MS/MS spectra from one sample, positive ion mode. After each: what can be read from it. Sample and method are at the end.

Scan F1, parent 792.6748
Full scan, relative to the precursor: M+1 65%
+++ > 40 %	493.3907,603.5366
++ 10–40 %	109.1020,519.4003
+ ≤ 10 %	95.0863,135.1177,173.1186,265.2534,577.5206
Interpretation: The ion is C48H90NO7+. A better scan would help confirm this. tR 798 s. Energy setting: 25.

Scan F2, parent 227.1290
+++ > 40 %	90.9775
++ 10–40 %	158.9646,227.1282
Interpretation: Tentative composition C12H19O4+. Possibly formed in the source. Much of the strong signal is not assigned to this ion. The spectrum may be mixed. tR 794 s. Energy setting: 25.

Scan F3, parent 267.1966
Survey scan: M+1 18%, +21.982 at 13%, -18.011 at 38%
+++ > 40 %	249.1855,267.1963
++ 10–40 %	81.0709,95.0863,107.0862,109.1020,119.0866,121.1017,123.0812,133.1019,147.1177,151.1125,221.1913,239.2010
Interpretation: The ion is C16H27O3+. tR 795 s. Energy setting: 25.
Fragment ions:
- 267.1963 = C16H27O3+ precursor
- 221.1913 = C15H25O+ (loss of CH2O2)
- 151.1125 = C10H15O+
- 147.1177 = C11H15+
- 133.1019 = C10H13+
- 123.0812 = C8H11O+
- 121.1017 = C9H13+
- 119.0866 = C9H11+
- 109.1020 = C8H13+
- 107.0862 = C8H11+
- 95.0863 = C7H11+
- 81.0709 = C6H9+

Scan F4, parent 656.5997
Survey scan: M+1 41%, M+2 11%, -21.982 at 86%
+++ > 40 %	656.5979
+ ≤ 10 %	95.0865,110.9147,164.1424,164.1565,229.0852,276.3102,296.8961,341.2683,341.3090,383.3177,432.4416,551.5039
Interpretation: Probably Cer 41:2;O2, C41H79NO3, as [M+Na]+. This ion alone may not settle the call. tR 795 s. Energy setting: 25.
Fragment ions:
- 656.5979 = C41H79NNaO3+ precursor
- 341.3090 = C21H41O3+
- 164.1424 = C9H19NNa+
- 95.0865 = C7H11+

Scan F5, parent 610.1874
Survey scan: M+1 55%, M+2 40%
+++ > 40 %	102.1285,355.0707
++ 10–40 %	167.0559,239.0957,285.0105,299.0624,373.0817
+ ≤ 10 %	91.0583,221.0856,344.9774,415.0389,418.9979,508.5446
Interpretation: Reads as siloxane background ion. A better scan would help confirm this. tR 797 s. Energy setting: 25.

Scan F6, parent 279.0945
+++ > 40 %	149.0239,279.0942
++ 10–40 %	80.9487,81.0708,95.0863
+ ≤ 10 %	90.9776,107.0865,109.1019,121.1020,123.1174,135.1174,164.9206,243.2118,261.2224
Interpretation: Tentative composition C18H16OP+. A better scan would help confirm this. The spectrum may be mixed. tR 795 s. Energy setting: 25.

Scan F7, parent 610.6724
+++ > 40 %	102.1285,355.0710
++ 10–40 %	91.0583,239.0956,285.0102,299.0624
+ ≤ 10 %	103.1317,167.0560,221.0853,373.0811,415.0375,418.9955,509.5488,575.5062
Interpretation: Reads as siloxane background ion. The spectrum may be mixed. tR 797 s. Energy setting: 25.

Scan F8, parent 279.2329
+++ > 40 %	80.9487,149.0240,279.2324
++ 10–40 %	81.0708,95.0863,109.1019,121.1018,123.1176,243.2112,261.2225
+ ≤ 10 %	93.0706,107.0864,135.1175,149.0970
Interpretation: The ion is C18H31O2+. Possibly formed in the source. The spectrum may be mixed. tR 798 s. Energy setting: 25.

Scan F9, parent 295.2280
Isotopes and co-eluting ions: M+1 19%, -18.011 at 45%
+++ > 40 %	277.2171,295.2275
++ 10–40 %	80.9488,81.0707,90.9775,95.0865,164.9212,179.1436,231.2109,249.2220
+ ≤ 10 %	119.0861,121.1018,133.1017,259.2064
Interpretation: The ion is C18H31O3+. tR 796 s. Energy setting: 25.

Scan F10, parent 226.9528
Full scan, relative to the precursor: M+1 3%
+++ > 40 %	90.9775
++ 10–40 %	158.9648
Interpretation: Likely salt cluster ion: C3HO4F3Na3+. tR 793 s. Energy setting: 25.

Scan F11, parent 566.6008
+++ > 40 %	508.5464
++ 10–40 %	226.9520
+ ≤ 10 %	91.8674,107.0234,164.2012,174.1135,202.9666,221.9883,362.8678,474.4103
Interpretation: Reads as inorganic or metal-containing ion. tR 797 s. Energy setting: 25.

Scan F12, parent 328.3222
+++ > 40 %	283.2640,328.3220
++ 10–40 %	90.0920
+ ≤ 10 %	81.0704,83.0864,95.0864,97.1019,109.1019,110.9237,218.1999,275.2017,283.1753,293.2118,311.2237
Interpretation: Tentative composition C20H42NO2+. The call may need more than this one scan. The spectrum may be mixed. tR 795 s. Energy setting: 25.

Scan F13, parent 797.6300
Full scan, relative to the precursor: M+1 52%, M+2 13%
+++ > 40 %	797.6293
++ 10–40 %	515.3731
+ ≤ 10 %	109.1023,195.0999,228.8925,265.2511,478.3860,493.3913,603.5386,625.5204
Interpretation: Tentative composition C48H86NaO7+. tR 798 s. Energy setting: 25.
Fragment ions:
- 797.6293 = C48H86NaO7+ precursor
- 625.5204 = C39H70NaO4+
- 515.3731 = C30H52NaO5+
- 195.0999 = C9H16NaO3+
- 109.1023 = C8H13+

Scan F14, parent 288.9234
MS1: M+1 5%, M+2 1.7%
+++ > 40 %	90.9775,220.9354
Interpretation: Reads as inorganic or metal-containing ion. tR 793 s. Energy setting: 25.

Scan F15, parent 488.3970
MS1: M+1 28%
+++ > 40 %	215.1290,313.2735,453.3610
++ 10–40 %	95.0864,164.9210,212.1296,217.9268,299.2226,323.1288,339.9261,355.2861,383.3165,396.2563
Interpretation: Tentative composition C27H54NO6+. The call may need more than this one scan. tR 794 s. Energy setting: 25.

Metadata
Source: Mus musculus
MS platform: Thermo Q Exactive Plus Orbitrap
Sample: material: liver; time: 16 weeks; method: positive mode, reversed phase C18; genotype: wild type; treatment: normal diet; chromatography: Reversed phase; ACQUITY UPLC CSH C18 (100 x 2.1mm,1.7um)
Data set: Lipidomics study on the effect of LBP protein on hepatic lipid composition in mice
